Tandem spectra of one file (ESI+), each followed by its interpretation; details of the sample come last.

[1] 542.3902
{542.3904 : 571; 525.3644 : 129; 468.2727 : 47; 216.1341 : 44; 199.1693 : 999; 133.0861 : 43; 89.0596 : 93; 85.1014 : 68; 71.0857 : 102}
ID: Likely CCCCCCCCCC(=O)OCCOCCOCCOCCOCCOCCOCCOCCO (C26H52O10, [M+NH4]+). Retention time: 7.3 min.
Ranked candidates for C26H52O10 [M+NH4]+: CCCCCCCCCC(=O)OCCOCCOCCOCCOCCOCCOCCOCCO (0.71) | none of these (0.29)
Peak formulas, by exact mass: 71.0857 = C5H11+ from *CCCCC | 85.1014 = C6H13+ from *CCCCCC | 89.0596 = C4H9O2+ from *CCOCCO | 133.0861 = C6H13O3+ from *CCOCCOCCO | 199.1693 = C12H23O2+ from *CCOC(=O)CCCCCCCCC | 525.3644 = C26H53O10+ (loss of NH3) | 542.3904 = C26H56NO10+ (precursor)

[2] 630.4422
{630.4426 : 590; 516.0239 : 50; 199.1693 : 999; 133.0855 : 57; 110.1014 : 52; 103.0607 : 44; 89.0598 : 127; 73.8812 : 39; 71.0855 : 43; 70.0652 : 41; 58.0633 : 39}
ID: Likely CCCCCCCCCC(=O)OCCOCCOCCOCCOCCOCCOCCOCCOCCOCCO (C30H60O12, [M+NH4]+). Retention time: 7.3 min.
Ranked candidates for C30H60O12 [M+NH4]+: CCCCCCCCCC(=O)OCCOCCOCCOCCOCCOCCOCCOCCOCCOCCO (0.72) | none of these (0.28)
Peak formulas, by exact mass: 71.0855 = C5H11+ from *CCCCC | 89.0598 = C4H9O2+ from *CCOCCO | 133.0855 = C6H13O3+ from *CCOCCOCCO | 199.1693 = C12H23O2+ from *CCOC(=O)CCCCCCCCC | 630.4426 = C30H64NO12+ (precursor)

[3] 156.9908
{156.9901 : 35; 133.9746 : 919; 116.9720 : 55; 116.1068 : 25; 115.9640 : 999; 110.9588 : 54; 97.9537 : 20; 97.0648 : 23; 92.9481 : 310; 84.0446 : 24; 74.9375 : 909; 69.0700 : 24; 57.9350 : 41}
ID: Reads as inorganic or metal-containing ion. Retention time: 7.6 min.

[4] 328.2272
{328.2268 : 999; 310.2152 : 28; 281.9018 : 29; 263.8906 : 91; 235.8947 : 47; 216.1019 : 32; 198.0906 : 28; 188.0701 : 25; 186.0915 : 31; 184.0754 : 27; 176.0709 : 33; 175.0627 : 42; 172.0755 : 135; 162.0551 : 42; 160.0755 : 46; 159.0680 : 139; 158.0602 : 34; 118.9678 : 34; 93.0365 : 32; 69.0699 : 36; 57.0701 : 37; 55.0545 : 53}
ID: Tentative composition C21H30NO2+. Retention time: 7.3 min.
Ranked candidates for C21H29NO2 [M+H]+: CCCCCCCCCCC=Cc1cc(=O)c2ccccc2n1O (in silico) (0.11) | 1-hydroxy-3-methyl-2-[(E)-undec-2-enyl]quinolin-4-one, CCCCCCCCC=CCc1c(C)c(=O)c2ccccc2n1O (0.04) | none of these (0.85)
Peak formulas, by exact mass: 55.0545 = C4H7+ | 57.0701 = C4H9+ | 69.0699 = C5H9+ | 158.0602 = C10H8NO+ | 159.0680 = C10H9NO+• | 160.0755 = C10H10NO+ | 162.0551 = C9H8NO2+ | 172.0755 = C11H10NO+ | 175.0627 = C10H9NO2+• | 176.0709 = C10H10NO2+ | 184.0754 = C12H10NO+ | 186.0915 = C12H12NO+ | 188.0701 = C11H10NO2+ | 198.0906 = C13H12NO+ | 216.1019 = C13H14NO2+ | 328.2268 = C21H30NO2+ (precursor)

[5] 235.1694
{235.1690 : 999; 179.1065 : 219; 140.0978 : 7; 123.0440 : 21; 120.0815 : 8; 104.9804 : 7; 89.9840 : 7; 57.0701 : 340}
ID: Likely 3,5-Ditert-butyl-4-hydroxybenzaldehyde, CC(C)(C)c1cc(C=O)cc(C(C)(C)C)c1O (C15H22O2, [M+H]+). Retention time: 7.3 min.
Ranked candidates for C15H22O2 [M+H]+: 3,5-Ditert-butyl-4-hydroxybenzaldehyde, CC(C)(C)c1cc(C=O)cc(C(C)(C)C)c1O (0.88) | 3,5-Di-tert-butylsalicylaldehyde, CC(C)(C)c1cc(C=O)c(O)c(C(C)(C)C)c1 (0.06) | none of these (0.06)
Peak formulas, by exact mass: 57.0701 = C4H9+ from *C(C)(C)C | 123.0440 = C7H7O2+ | 179.1065 = C11H15O2+ from *c1cc(C=O)cc(C(C)(C)C)c1O | 235.1690 = C15H23O2+ (precursor)

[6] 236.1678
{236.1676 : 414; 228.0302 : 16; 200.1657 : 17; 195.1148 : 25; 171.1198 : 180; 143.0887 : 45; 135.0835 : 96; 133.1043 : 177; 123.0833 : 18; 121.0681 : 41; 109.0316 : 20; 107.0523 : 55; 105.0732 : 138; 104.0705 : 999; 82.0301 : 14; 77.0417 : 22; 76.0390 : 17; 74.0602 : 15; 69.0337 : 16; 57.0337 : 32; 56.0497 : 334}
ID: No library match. Formula candidates: C11H26NO2S+ 0.67. The first would be C11H25NO2S as [M+H]+. If C11H26NO2S+: main product ions: 171.1198 C10H19S+, 143.0887 C8H15S+, 135.0835 C6H15OS+, 133.1043 C7H17S+, 121.0681 C5H13OS+, 107.0523 C4H11OS+, 104.0705 C4H10NO2+, 56.0497 C3H6N+. Retention time: 7.6 min.

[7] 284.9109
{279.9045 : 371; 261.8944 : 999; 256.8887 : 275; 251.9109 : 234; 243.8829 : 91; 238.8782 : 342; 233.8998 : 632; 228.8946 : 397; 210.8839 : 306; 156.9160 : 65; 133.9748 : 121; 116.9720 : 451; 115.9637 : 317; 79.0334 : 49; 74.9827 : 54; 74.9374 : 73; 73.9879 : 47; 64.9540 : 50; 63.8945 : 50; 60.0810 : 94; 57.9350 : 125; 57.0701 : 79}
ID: Reads as inorganic or metal-containing ion. Retention time: 7.6 min.

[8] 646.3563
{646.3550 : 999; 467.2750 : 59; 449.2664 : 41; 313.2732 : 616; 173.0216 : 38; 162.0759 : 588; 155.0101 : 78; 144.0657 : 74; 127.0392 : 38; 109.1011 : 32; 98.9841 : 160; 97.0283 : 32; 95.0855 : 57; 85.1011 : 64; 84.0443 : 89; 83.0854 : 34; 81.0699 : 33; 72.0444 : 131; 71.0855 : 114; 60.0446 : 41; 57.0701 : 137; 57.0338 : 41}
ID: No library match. Formula candidates: C28H57NO13P+ 0.32; C33H53NNaO10+ 0.12. By mass alone: 162.0759 C6H12NO4+, 144.0657 C6H10NO3+, 127.0392 C6H7O3+, 109.1011 C8H13+, 97.0283 C5H5O2+, 95.0855 C7H11+, 85.1011 C6H13+, 84.0443 C4H6NO+, 83.0854 C6H11+, 81.0699 C6H9+, 72.0444 C3H6NO+, 71.0855 C5H11+, 60.0446 C2H6NO+, 57.0701 C4H9+, 57.0338 C3H5O+. Retention time: 7.3 min.

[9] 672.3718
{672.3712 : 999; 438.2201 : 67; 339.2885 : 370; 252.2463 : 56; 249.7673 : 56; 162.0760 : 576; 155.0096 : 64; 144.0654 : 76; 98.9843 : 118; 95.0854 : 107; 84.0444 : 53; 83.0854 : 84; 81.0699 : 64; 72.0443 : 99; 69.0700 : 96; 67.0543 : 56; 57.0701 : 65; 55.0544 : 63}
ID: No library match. Formula: undetermined. By mass alone: 162.0760 C6H12NO4+, 144.0654 C6H10NO3+, 95.0854 C7H11+, 84.0444 C4H6NO+, 83.0854 C6H11+, 81.0699 C6H9+, 72.0443 C3H6NO+, 69.0700 C5H9+, 67.0543 C5H7+, 57.0701 C4H9+, 55.0544 C4H7+. Retention time: 7.5 min.

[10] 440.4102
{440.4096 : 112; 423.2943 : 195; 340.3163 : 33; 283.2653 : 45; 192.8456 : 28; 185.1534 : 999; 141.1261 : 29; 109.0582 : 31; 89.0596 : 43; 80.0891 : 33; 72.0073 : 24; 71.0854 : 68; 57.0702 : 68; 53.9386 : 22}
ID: Tentative composition C27H54NO3+. Retention time: 7.6 min.
Peak formulas, by exact mass: 57.0702 = C4H9+ | 71.0854 = C5H11+ | 185.1534 = C11H21O2+ | 440.4096 = C27H54NO3+ (precursor)

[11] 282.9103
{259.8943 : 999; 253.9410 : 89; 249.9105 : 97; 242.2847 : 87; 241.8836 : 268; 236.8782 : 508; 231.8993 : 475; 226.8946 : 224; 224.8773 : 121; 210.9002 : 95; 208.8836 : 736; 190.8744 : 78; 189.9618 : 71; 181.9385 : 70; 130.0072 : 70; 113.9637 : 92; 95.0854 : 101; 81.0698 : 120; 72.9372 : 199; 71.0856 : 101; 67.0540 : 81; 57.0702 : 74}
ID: Reads as inorganic or metal-containing ion. Retention time: 7.6 min.

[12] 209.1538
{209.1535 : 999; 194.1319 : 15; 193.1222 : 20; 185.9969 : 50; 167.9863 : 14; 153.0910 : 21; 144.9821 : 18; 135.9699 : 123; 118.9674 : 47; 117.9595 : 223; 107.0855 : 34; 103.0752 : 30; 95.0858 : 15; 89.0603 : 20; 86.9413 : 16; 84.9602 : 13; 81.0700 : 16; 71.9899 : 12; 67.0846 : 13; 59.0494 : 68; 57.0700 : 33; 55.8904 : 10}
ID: Tentative composition C13H21O2+. Retention time: 7.4 min.

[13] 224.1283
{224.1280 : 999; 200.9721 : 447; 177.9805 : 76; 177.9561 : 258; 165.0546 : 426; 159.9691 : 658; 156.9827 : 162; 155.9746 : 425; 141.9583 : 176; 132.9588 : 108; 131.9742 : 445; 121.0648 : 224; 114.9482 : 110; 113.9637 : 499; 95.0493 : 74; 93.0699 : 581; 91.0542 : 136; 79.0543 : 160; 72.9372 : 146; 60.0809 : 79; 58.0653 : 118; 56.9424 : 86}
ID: Tentative composition C12H18NO3+. Some main peaks are unassigned, so the spectrum may be mixed. Retention time: 7.4 min.

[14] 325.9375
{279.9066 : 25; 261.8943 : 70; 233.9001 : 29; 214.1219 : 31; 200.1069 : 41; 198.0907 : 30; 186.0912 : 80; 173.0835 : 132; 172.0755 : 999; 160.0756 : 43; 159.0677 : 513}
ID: Reads as inorganic or metal-containing ion. This scan alone may not settle the call. Retention time: 7.4 min.

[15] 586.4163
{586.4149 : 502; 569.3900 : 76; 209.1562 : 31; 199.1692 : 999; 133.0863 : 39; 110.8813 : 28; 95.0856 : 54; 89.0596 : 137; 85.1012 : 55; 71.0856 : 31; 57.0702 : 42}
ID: Likely CCCCCCCCCC(=O)OCCOCCOCCOCCOCCOCCOCCOCCOCCO (C28H56O11, [M+NH4]+). Likely class: Fatty Acyls. Retention time: 7.3 min.
Ranked candidates for C28H56O11 [M+NH4]+: CCCCCCCCCC(=O)OCCOCCOCCOCCOCCOCCOCCOCCOCCO (0.71) | none of these (0.29)
Peak formulas, by exact mass: 57.0702 = C4H9+ from *CCCC | 85.1012 = C6H13+ from *CCCCCC | 89.0596 = C4H9O2+ from *CCOCCO | 95.0856 = C7H11+ | 199.1692 = C12H23O2+ from *CCOC(=O)CCCCCCCCC | 569.3900 = C28H57O11+ (loss of NH3) | 586.4149 = C28H60NO11+ (precursor)

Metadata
Organism or sample type: Pseudomonas aeruginosa
Instrument: Q Exactive
Preparation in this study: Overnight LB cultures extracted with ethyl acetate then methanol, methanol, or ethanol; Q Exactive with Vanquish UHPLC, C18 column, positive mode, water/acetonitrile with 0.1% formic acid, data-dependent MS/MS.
Material: culture
Extract: ethyl acetate then methanol
Health: cystic fibrosis clinical isolate
Medium: Lysogeny Broth (LB)
Strain: isolate VVP8
Title: P aeruginosa specialized metabolome
Tags: cystic fibrosis, pseudomonas
